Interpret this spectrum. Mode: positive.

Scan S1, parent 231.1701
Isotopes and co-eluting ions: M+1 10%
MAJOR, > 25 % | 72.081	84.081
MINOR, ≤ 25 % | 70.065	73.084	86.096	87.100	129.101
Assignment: C11H23N2O3+; most likely C11H22N2O3 as [M+H]+. No structure assigned. Likely class: Carboxylic acids and derivatives. Estimated probability 0.78. It comes off at 13.7 min. Energy setting: 50.
Annotated peaks: 70.065 C4H8N+ | 72.081 C4H10N+ | 84.081 C5H10N+ | 86.096 C5H12N+

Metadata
Source: Escherichia coli
Instrument: Thermo Orbitrap Exploris 240
Dose: 4x MIC
Strain: clinical isolate
Material: culture supernatant
Time: 2 h
Study: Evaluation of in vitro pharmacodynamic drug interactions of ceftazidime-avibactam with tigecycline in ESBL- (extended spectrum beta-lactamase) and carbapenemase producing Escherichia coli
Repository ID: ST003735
